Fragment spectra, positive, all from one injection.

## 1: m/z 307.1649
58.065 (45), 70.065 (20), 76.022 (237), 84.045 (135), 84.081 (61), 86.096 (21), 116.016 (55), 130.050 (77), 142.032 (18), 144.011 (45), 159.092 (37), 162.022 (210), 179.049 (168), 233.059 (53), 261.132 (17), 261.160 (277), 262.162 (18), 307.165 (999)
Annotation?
Ion formula probably C16H23N2O4+. Estimated probability 0.77. Observed at 0.5 min.
Assigned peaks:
58.065 = C3H8N+
70.065 = C4H8N+
84.045 = C4H6NO+
84.081 = C5H10N+
86.096 = C5H12N+
130.050 = C5H8NO3+
159.092 = C10H11N2+
179.049 = C13H7O+
261.160 = C15H21N2O2+ (loss of CH2O2)
307.165 = precursor

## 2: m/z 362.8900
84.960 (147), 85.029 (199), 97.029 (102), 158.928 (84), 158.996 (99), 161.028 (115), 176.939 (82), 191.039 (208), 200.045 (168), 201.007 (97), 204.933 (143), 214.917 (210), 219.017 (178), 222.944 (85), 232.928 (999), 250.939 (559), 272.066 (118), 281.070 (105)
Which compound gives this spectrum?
Likely inorganic or metal-containing ion. This scan alone may not settle the call. Estimated probability 0.77. Observed at 0.2 min.

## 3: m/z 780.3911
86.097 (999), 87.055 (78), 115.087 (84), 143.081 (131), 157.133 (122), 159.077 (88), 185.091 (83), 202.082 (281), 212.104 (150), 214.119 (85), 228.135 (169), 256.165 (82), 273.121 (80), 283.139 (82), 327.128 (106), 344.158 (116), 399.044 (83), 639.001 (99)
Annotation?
Ion formula probably C34H54N9O12+. Estimated probability 0.58. Observed at 2.4 min.
Assigned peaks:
86.097 = C5H12N+
87.055 = C3H7N2O+
115.087 = C5H11N2O+
143.081 = C6H11N2O2+
157.133 = C8H17N2O+
159.077 = C6H11N2O3+
202.082 = C7H12N3O4+
212.104 = C9H14N3O3+
214.119 = C9H16N3O3+
228.135 = C10H18N3O3+
256.165 = C12H22N3O3+
273.121 = C11H13N8O+
283.139 = C11H23O8+
327.128 = C12H23O10+

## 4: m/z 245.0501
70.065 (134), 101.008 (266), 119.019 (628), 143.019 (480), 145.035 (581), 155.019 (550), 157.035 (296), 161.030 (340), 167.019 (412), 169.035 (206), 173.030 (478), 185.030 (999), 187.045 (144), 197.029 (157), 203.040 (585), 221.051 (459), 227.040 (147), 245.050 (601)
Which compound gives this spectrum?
Mass differences fit H2O to 227.040, C2H2O to 203.040, C2H4O2 to 185.030. Observed at 0.2 min.

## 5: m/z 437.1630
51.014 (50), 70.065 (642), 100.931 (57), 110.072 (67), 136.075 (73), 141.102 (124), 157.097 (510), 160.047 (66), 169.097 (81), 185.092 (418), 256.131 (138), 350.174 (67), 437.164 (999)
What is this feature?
Tentative formulas, best first: C15H29N6O5S2+ (90% of fragment height). By mass alone: 169.097 C8H13N2O2+, 157.097 C7H13N2O2+, 141.102 C7H13N2O+, 110.072 C5H8N3+, 70.065 C4H8N+. Observed at 0.6 min.

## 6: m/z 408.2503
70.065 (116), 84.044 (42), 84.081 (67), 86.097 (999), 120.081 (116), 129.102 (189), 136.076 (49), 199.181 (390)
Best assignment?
[M+H]+ of C21H33N3O5; a weak lead is Leu-Ile-Tyr, CCC(C)C(NC(=O)C(N)CC(C)C)C(=O)NC(Cc1ccc(O)cc1)C(=O)O or something close to it. Class: Polypeptides. Estimated probability 0.52. Observed at 2.5 min.
Assigned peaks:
70.065 = C4H8N+
84.044 = C4H6NO+
84.081 = C5H10N+
86.097 = C5H12N+
120.081 = C8H10N+
129.102 = C6H13N2O+
136.076 = C8H10NO+
199.181 = C11H23N2O+
Candidates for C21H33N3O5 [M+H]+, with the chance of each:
0.05 Leu-Ile-Tyr, CCC(C)C(NC(=O)C(N)CC(C)C)C(=O)NC(Cc1ccc(O)cc1)C(=O)O
0.05 Leu-Leu-Tyr, CC(C)CC(N)C(=O)NC(CC(C)C)C(=O)NC(Cc1ccc(O)cc1)C(=O)O
0.03 Ile-Ile-Tyr, CCC(C)C(N)C(=O)NC(C(=O)NC(Cc1ccc(O)cc1)C(=O)O)C(C)CC
0.03 Ile-Leu-Tyr, CCC(C)C(N)C(=O)NC(CC(C)C)C(=O)NC(Cc1ccc(O)cc1)C(=O)O
0.84 other

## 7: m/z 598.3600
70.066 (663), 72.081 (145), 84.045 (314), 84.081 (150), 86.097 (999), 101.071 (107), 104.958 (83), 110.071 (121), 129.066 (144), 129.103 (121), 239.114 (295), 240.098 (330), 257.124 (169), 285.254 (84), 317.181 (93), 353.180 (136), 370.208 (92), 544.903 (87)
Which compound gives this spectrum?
Tentative formulas, best first: C32H48N5O6+ (82% of fragment height). By mass alone: 129.103 C6H13N2O+, 129.066 C5H9N2O2+, 110.071 C5H8N3+, 101.071 C4H9N2O+, 86.097 C5H12N+, 84.081 C5H10N+, 84.045 C4H6NO+, 72.081 C4H10N+, 70.066 C4H8N+. Observed at 2.9 min.

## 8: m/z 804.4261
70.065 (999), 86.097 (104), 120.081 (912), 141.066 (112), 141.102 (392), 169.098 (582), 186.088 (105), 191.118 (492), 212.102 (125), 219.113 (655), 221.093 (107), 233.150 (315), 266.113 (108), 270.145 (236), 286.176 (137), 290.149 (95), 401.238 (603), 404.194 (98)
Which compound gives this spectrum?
Ion formula probably C37H58N9O11+. This scan alone may not settle the call. Estimated probability 0.64. Observed at 2.9 min.
Assigned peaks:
70.065 = C4H8N+
86.097 = C5H12N+
120.081 = C8H10N+
141.066 = C6H9N2O2+
141.102 = C7H13N2O+
169.098 = C8H13N2O2+
186.088 = C7H12N3O3+
191.118 = C11H15N2O+
212.102 = C9H14N3O3+
219.113 = C12H15N2O2+
221.093 = C11H13N2O3+
233.150 = C10H21N2O4+
266.113 = C12H16N3O4+
286.176 = C13H24N3O4+

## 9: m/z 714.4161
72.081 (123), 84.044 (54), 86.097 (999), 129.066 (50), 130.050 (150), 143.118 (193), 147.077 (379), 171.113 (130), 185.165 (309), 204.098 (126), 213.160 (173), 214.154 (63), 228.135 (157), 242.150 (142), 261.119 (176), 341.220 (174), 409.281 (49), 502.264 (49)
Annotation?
Ion formula probably C31H56N9O10+. Estimated probability 0.69. Observed at 2.4 min.
Assigned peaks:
72.081 = C4H10N+
84.044 = C4H6NO+
86.097 = C5H12N+
129.066 = C5H9N2O2+
130.050 = C5H8NO3+
143.118 = C7H15N2O+
147.077 = C5H11N2O3+
171.113 = C8H15N2O2+
185.165 = C10H21N2O+
204.098 = C7H14N3O4+
213.160 = C11H21N2O2+
214.154 = C10H20N3O2+
228.135 = C10H18N3O3+
242.150 = C11H20N3O3+
261.119 = C9H17N4O5+

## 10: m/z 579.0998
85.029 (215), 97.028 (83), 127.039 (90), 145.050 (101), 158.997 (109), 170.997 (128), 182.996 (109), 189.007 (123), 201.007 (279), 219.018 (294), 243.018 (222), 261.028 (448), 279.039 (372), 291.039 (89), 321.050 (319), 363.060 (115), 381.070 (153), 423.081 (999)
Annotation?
By mass alone: 145.050 C6H9O4+, 127.039 C6H7O3+, 97.028 C5H5O2+, 85.029 C4H5O2+. Observed at 0.3 min.

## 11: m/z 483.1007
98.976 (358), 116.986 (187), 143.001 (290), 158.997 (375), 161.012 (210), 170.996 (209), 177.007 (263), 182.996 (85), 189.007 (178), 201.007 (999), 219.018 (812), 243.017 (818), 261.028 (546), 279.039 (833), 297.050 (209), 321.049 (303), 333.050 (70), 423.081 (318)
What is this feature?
Mass differences fit C2H4O2 to 423.081, C6H10O5 to 321.049, C12H20O10 to 158.997. Observed at 0.4 min.

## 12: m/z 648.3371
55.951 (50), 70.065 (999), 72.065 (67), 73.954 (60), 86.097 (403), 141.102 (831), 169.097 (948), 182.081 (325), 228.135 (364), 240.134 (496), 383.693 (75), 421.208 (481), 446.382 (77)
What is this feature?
C30H46N7O9+; most likely C30H45N7O9 as [M+H]+. No structure assigned. Estimated probability 0.90. Observed at 2.4 min.
Assigned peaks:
70.065 = C4H8N+
86.097 = C5H12N+
141.102 = C7H13N2O+
169.097 = C8H13N2O2+
182.081 = C9H12NO3+
228.135 = C10H18N3O3+
240.134 = C11H18N3O3+
421.208 = C20H29N4O6+
Candidates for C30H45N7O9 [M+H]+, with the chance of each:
0.15 CC(C)CC(N)C(=O)NC(CC(N)=O)C(=O)N1CCCC1C(=O)NC(C)C(=O)NC(C)C(=O)NC(Cc1ccc(O)cc1)C(=O)O (in silico)
0.85 other

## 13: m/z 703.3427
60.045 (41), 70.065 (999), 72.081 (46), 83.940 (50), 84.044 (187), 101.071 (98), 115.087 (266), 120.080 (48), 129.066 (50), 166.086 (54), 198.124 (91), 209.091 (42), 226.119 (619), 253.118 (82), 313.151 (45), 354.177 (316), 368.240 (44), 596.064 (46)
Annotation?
By mass alone: 129.066 C5H9N2O2+, 115.087 C5H11N2O+, 101.071 C4H9N2O+, 84.044 C4H6NO+, 70.065 C4H8N+. Observed at 2.4 min.

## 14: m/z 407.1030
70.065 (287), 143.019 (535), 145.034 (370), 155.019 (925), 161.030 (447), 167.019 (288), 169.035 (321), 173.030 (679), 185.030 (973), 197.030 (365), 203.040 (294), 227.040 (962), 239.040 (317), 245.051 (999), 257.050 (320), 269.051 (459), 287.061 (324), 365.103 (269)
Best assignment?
Mass differences fit C6H10O5 to 245.051, C6H12O6 to 227.040. By mass alone: 70.065 C4H8N+. Observed at 0.4 min.

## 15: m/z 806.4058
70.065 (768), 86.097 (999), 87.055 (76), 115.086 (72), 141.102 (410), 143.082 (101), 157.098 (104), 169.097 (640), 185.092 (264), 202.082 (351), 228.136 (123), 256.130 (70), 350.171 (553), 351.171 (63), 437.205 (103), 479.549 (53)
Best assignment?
Ion formula probably C36H56N9O12+. Estimated probability 0.59. Observed at 2.5 min.
Assigned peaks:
70.065 = C4H8N+
86.097 = C5H12N+
87.055 = C3H7N2O+
115.086 = C5H11N2O+
141.102 = C7H13N2O+
143.082 = C6H11N2O2+
157.098 = C7H13N2O2+
169.097 = C8H13N2O2+
185.092 = C8H13N2O3+
202.082 = C7H12N3O4+
350.171 = C17H24N3O5+
351.171 = C21H23N2O3+

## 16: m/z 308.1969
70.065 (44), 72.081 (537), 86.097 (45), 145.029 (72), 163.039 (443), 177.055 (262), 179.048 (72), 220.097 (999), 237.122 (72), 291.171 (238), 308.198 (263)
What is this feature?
[M+H]+ of C16H25N3O3; best candidate, uncertain: N-caffeoylspermidine, NCCCCNCCCNC(=O)C=Cc1ccc(O)c(O)c1. Estimated probability 0.54. Observed at 2.7 min.
Assigned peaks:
70.065 = C4H8N+
72.081 = C4H10N+
86.097 = C5H12N+
145.029 = C9H5O2+
163.039 = C9H7O3+
177.055 = C10H9O3+
220.097 = C12H14NO3+ (loss of C4H12N2)
291.171 = C16H23N2O3+ (loss of NH3)
308.198 = precursor
Candidates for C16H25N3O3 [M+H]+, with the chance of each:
0.54 N-caffeoylspermidine, NCCCCNCCCNC(=O)C=Cc1ccc(O)c(O)c1
0.04 NCCCNCCCCNC(=O)C=Cc1ccc(O)c(O)c1 (in silico)
0.42 other

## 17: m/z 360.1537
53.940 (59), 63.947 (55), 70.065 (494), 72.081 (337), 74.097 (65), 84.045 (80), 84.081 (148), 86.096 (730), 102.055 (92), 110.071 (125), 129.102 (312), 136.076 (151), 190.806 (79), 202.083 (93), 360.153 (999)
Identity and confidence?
Tentative formulas, best first: C18H22N3O5+ (87% of fragment height). By mass alone: 136.076 C8H10NO+, 129.102 C6H13N2O+, 110.071 C5H8N3+, 102.055 C4H8NO2+, 86.096 C5H12N+, 84.081 C5H10N+, 84.045 C4H6NO+, 74.097 C4H12N+, 72.081 C4H10N+, 70.065 C4H8N+. Observed at 2.4 min.

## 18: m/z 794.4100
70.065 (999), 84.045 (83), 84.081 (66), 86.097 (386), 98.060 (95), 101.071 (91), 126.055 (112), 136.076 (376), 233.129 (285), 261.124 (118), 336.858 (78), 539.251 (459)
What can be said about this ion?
By mass alone: 136.076 C8H10NO+, 126.055 C6H8NO2+, 101.071 C4H9N2O+, 98.060 C5H8NO+, 86.097 C5H12N+, 84.081 C5H10N+, 84.045 C4H6NO+, 70.065 C4H8N+. Observed at 2.9 min.

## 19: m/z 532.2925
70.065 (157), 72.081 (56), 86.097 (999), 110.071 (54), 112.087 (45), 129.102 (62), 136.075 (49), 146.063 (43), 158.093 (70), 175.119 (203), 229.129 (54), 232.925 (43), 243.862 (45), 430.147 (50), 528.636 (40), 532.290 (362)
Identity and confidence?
Ion formula probably C22H42N7O6S+. Estimated probability 0.73. Observed at 2.3 min.
Assigned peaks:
70.065 = C4H8N+
72.081 = C4H10N+
86.097 = C5H12N+
110.071 = C5H8N3+
112.087 = C5H10N3+
129.102 = C6H13N2O+
136.075 = C8H10NO+
146.063 = C6H12NOS+
158.093 = C6H12N3O2+
175.119 = C6H15N4O2+
229.129 = C9H17N4O3+
532.290 = precursor

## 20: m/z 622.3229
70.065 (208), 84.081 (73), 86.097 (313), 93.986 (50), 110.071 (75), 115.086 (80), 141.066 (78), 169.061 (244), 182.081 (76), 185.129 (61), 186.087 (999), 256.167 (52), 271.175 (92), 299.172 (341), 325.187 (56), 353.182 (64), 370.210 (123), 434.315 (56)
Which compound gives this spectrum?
By mass alone: 169.061 C7H9N2O3+, 141.066 C6H9N2O2+, 115.086 C5H11N2O+, 110.071 C5H8N3+, 86.097 C5H12N+, 84.081 C5H10N+, 70.065 C4H8N+. Observed at 2.4 min.

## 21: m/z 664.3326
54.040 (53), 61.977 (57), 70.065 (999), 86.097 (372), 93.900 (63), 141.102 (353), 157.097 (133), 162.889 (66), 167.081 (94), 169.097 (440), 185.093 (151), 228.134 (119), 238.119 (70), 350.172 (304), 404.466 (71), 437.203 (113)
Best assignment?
C30H46N7O10+; most likely C30H45N7O10 as [M+H]+. No structure assigned. Estimated probability 0.89. Observed at 2.3 min.
Assigned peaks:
70.065 = C4H8N+
86.097 = C5H12N+
141.102 = C7H13N2O+
157.097 = C7H13N2O2+
167.081 = C8H11N2O2+
169.097 = C8H13N2O2+
185.093 = C8H13N2O3+
228.134 = C10H18N3O3+
238.119 = C11H16N3O3+
437.203 = C20H29N4O7+
Candidates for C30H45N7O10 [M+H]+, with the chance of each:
0.17 CC(C)CC(N)C(=O)NC(CC(N)=O)C(=O)NC(CO)C(=O)N1CCCC1C(=O)NC(C)C(=O)NC(Cc1ccc(O)cc1)C(=O)O (in silico)
0.83 other

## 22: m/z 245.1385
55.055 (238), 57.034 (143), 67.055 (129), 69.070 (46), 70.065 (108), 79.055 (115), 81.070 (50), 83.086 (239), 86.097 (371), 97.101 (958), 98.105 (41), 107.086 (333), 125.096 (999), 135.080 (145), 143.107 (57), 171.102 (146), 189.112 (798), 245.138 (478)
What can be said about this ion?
Mass differences fit C6H10O5 to 83.086. By mass alone: 171.102 C9H15O3+, 143.107 C8H15O2+, 125.096 C8H13O+, 107.086 C8H11+, 97.101 C7H13+, 86.097 C5H12N+, 83.086 C6H11+, 81.070 C6H9+, 79.055 C6H7+, 70.065 C4H8N+, 67.055 C5H7+, 57.034 C3H5O+, 55.055 C4H7+. Observed at 2.9 min.

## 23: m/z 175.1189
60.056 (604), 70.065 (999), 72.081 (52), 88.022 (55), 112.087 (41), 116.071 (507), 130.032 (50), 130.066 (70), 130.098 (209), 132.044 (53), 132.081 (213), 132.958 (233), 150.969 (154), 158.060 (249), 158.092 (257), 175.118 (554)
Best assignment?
Likely Arginine, NC(N)=NCCCC(N)C(=O)O (C6H14N4O2, [M+H]+). This scan alone may not settle the call. Estimated probability 0.77. Observed at 0.7 min.
Assigned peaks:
70.065 = C4H8N+
72.081 = C4H10N+
112.087 = C5H10N3+ (loss of CH5NO2)
116.071 = C5H10NO2+ from *CCCC(N)C(=O)O
130.098 = C5H12N3O+ (loss of CH3NO)
158.092 = C6H12N3O2+ (loss of NH3)
175.118 = precursor
Candidates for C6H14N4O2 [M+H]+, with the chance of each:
0.77 Arginine, NC(N)=NCCCC(N)C(=O)O
0.23 other

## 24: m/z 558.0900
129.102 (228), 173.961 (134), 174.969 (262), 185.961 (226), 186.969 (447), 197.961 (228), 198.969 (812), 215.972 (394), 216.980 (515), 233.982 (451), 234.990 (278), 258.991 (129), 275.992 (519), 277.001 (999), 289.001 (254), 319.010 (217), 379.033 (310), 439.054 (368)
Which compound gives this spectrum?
By mass alone: 129.102 C6H13N2O+. Observed at 0.4 min.

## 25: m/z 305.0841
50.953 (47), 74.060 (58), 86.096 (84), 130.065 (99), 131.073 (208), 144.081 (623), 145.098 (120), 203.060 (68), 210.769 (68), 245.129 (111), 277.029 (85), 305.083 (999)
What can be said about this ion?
By mass alone: 86.096 C5H12N+, 74.060 C3H8NO+. Observed at 0.8 min.

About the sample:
Sample origin: Mus musculus
Instrument: Q Exactive
Preparation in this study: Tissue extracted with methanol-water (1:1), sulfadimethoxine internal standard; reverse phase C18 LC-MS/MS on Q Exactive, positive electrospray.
Sample: method: reverse phase C18, positive ESI, Q Exactive; extract: methanol-water (1:1); material: stomach
Project: ABX 3D Mouse Plates 1-16
